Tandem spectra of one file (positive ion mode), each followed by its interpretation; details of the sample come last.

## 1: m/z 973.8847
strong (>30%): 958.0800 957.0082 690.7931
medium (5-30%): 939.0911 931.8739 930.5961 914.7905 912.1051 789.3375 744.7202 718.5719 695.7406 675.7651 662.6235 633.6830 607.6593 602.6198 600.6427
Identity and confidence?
Ion formula probably C61H117N2O6+. Another ion of the same compound would help confirm this. Much of the strong signal is not assigned to this ion. Elutes at 4329 s.

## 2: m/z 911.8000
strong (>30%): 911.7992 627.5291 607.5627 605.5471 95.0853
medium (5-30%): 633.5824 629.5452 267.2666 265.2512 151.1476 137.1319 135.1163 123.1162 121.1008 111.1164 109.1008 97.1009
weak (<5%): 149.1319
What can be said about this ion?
Ion C57H108NaO6+, likely [M+Na]+ of C57H108O6; structure open. Likely class: Glycerolipids. (p = 0.76). Elutes at 4329 s.
Peak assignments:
  95.0853: C7H11+
  97.1009: C7H13+
  109.1008: C8H13+
  111.1164: C8H15+
  121.1008: C9H13+
  123.1162: C9H15+
  135.1163: C10H15+
  137.1319: C10H17+
  149.1319: C11H17+
  151.1476: C11H19+
  265.2512: C18H33O+
  267.2666: C18H35O+
  627.5291: C39H72NaO4+
  633.5824: C41H77O4+
  911.7992: precursor

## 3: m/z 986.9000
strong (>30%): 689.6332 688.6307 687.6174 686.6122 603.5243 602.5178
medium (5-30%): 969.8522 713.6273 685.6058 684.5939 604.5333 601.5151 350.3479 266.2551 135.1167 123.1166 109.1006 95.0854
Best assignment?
Ion formula probably C63H118NO6+. What was isolated is the M+2 isotope of that ion. Elutes at 4332 s.

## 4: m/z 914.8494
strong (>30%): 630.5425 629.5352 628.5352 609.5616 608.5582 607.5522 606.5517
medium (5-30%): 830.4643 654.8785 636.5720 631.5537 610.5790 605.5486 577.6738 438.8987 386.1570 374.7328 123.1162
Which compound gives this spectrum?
Ion formula probably C59H112NO5+. This scan alone may not settle the call. Elutes at 4338 s.

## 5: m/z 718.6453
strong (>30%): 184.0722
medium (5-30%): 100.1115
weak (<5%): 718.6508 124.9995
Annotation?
Fragments with one fitting formula: 100.1115 C6H14N+. Formula candidates: C42H89NO5P+ (67% of fragment height). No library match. Elutes at 4341 s.

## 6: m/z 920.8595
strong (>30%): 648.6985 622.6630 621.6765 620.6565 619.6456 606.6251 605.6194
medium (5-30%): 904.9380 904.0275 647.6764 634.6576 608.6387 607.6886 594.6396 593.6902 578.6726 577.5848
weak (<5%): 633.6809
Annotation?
Ion formula probably C58H114NO6+. Elutes at 4345 s.

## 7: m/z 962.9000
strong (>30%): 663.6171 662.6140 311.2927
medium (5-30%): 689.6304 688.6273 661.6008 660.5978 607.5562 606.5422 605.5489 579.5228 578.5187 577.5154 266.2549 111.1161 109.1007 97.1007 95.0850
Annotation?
Ion formula probably C61H118NO6+. Likely class: Glycerolipids. What was isolated is the M+2 isotope of that ion. (p = 0.89). Elutes at 4363 s.

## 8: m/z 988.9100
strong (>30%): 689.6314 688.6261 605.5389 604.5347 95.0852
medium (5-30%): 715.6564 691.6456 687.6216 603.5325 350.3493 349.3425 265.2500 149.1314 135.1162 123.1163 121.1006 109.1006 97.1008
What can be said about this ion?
Ion formula probably C63H120NO6+. What was isolated is the M+2 isotope of that ion. (p = 0.82). Elutes at 4364 s.

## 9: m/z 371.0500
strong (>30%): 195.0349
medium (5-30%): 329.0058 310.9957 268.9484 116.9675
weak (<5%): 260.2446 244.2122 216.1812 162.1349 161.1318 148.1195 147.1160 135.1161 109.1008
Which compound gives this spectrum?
Formula candidates: C15H16FN2O4S2+ (75% of fragment height). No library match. Elutes at 4379 s.

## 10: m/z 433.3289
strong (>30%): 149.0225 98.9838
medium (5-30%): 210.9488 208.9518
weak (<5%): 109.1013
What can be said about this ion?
Ion formula probably C27H45O4+. Much of the strong signal is not assigned to this ion. Elutes at 4390 s.

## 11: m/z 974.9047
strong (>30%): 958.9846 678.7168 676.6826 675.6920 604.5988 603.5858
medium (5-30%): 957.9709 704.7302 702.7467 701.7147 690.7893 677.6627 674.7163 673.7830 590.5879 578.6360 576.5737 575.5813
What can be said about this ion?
Ion formula probably C62H120NO6+. Elutes at 4392 s.

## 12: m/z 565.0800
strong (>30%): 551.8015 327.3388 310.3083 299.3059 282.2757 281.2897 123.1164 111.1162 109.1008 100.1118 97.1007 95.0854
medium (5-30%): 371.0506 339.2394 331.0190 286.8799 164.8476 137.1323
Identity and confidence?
[M+H]+ of C16H26N2O16P2; a weak lead is dTDP-D-glucose, Cc1cn(C2CC(O)C(COP(=O)(O)OP(=O)(O)OC3OC(CO)C(O)C(O)C3O)O2)c(=O)[nH]c1=O or something close to it. This scan alone may not settle the call. (p = 0.54). Elutes at 4413 s.
Chance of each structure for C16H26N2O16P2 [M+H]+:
  dTDP-D-glucose, Cc1cn(C2CC(O)C(COP(=O)(O)OP(=O)(O)OC3OC(CO)C(O)C(O)C3O)O2)c(=O)[nH]c1=O (0.54)
  none of these (0.46)
Peak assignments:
  95.0854: C7H11+
  97.1007: C7H13+
  100.1118: C6H14N+
  109.1008: C8H13+
  111.1162: C8H15+
  123.1164: C9H15+
  137.1323: C10H17+

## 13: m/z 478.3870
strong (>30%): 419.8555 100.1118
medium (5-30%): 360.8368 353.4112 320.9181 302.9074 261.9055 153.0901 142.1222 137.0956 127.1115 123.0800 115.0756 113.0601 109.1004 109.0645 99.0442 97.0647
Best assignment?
Fragments with one fitting formula: 142.1222 C8H16NO+, 137.0956 C9H13O+, 127.1115 C8H15O+, 123.0800 C8H11O+, 115.0756 C6H11O2+, 113.0601 C6H9O2+, 109.1004 C8H13+, 109.0645 C7H9O+, 100.1118 C6H14N+, 99.0442 C5H7O2+, 97.0647 C6H9O+. No formula scored well. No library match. Elutes at 4414 s.

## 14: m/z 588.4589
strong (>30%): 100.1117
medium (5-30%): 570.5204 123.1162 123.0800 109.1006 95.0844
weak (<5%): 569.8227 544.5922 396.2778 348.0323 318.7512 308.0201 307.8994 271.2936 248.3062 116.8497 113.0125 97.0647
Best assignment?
Ion formula probably C36H62NO5+. This scan alone may not settle the call. (p = 0.78). Elutes at 4416 s.
Peak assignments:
  95.0844: C7H11+
  97.0647: C6H9O+
  100.1117: C6H14N+
  109.1006: C8H13+
  123.0800: C8H11O+
  123.1162: C9H15+

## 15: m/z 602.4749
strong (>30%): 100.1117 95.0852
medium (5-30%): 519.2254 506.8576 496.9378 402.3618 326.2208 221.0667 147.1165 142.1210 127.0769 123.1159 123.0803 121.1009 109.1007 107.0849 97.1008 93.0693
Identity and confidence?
Ion formula probably C37H64NO5+. This scan alone may not settle the call. (p = 0.77). Elutes at 4422 s.
Peak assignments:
  93.0693: C7H9+
  95.0852: C7H11+
  97.1008: C7H13+
  100.1117: C6H14N+
  107.0849: C8H11+
  109.1007: C8H13+
  121.1009: C9H13+
  123.0803: C8H11O+
  123.1159: C9H15+
  147.1165: C11H15+

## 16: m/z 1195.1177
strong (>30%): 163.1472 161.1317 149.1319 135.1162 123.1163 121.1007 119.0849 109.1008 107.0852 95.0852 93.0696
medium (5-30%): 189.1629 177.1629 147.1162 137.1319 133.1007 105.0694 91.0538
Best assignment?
Fragments with one fitting formula: 163.1472 C12H19+, 161.1317 C12H17+, 149.1319 C11H17+, 147.1162 C11H15+, 137.1319 C10H17+, 135.1162 C10H15+, 133.1007 C10H13+, 123.1163 C9H15+, 121.1007 C9H13+, 119.0849 C9H11+, 109.1008 C8H13+, 107.0852 C8H11+, 105.0694 C8H9+, 95.0852 C7H11+, 93.0696 C7H9+, 91.0538 C7H7+. Often a marker: 91.0538 (benzyl or tropylium); isomers are possible. No formula scored well. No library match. Elutes at 4426 s.

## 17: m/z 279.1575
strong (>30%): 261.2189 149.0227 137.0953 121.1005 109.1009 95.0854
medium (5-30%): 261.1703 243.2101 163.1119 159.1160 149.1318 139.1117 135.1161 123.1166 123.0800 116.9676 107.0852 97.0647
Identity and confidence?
Ion C16H23O4+, likely [M+H]+ of C16H22O4; structure open. Likely class: Benzene and substituted derivatives. (p = 0.85). Elutes at 4434 s.
Chance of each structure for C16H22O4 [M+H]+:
  Dibutyl phthalate, CCCCOC(=O)c1ccccc1C(=O)OCCCC (0.26)
  MEHP, CCCCC(CC)COC(=O)c1ccccc1C(=O)O (0.09)
  Diisobutyl phthalate, CC(C)COC(=O)c1ccccc1C(=O)OCC(C)C (0.08)
  Octyl hydrogen phthalate, CCCCCCCCOC(=O)c1ccccc1C(=O)O (0.04)
  none of these (0.53)
Peak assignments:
  95.0854: C7H11+
  97.0647: C6H9O+
  107.0852: C8H11+
  109.1009: C8H13+
  121.1005: C9H13+
  123.0800: C8H11O+
  123.1166: C9H15+
  135.1161: C10H15+
  137.0953: C9H13O+
  139.1117: C9H15O+
  149.0227: C8H5O3+
  149.1318: C11H17+
  159.1160: C12H15+
  163.1119: C11H15O+

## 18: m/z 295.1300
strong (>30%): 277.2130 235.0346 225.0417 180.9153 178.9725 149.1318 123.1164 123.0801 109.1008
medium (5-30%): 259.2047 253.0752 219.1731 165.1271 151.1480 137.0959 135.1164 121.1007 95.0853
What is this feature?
Fragments with one fitting formula: 165.1271 C11H17O+, 151.1480 C11H19+, 149.1318 C11H17+, 137.0959 C9H13O+, 135.1164 C10H15+, 123.1164 C9H15+, 123.0801 C8H11O+, 121.1007 C9H13+, 109.1008 C8H13+, 95.0853 C7H11+. No formula scored well. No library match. Elutes at 4436 s.

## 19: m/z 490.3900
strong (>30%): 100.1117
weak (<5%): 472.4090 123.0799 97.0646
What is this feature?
Fragments with one fitting formula: 100.1117 C6H14N+. Formula candidates: C27H56NO4S+ (49% of fragment height). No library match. Elutes at 4437 s.

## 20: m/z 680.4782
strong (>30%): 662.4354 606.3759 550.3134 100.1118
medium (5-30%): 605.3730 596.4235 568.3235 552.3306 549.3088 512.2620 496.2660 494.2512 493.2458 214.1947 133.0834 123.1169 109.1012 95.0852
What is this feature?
Fragments with one fitting formula: 123.1169 C9H15+, 109.1012 C8H13+, 100.1118 C6H14N+, 95.0852 C7H11+. No formula scored well. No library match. Elutes at 4439 s.

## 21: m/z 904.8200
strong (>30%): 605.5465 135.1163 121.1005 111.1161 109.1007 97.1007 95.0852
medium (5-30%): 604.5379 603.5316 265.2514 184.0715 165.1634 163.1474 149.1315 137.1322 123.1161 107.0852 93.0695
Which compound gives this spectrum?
Ion formula probably C57H108NO6+. Elutes at 4440 s.

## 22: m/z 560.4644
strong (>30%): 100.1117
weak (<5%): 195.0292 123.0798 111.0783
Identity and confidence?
The ion is C35H62NO4+. This scan alone may not settle the call. (p = 0.90). Elutes at 4448 s.
Peak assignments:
  100.1117: C6H14N+

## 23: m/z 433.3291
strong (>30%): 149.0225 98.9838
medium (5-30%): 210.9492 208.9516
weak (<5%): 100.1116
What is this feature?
Ion formula probably C27H45O4+. Much of the strong signal is not assigned to this ion. Elutes at 4451 s.

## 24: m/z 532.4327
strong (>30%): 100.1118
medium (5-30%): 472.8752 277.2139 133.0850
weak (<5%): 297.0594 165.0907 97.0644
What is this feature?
Ion formula probably C33H58NO4+. This scan alone may not settle the call. (p = 0.75). Elutes at 4459 s.
Peak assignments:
  97.0644: C6H9O+
  277.2139: C18H29O2+

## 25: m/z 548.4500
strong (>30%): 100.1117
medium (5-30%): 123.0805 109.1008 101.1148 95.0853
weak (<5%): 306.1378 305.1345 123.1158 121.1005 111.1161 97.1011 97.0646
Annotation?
Formula candidates: C30H62NO7+ (66% of fragment height). Under C30H62NO7+: peaks explained: 123.0805 C8H11O+, 109.1008 C8H13+, 95.0853 C7H11+. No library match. Elutes at 4475 s.

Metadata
Organism: Mus musculus
Acquired on: LTQ Orbitrap Velos
Preparation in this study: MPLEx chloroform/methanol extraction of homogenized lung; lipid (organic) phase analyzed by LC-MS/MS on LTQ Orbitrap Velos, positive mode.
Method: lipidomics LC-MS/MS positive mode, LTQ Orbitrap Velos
Time: 1 days
Material: lung
Study: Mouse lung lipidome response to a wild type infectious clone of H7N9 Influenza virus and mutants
Keywords: omics, lipidomics, H7N9
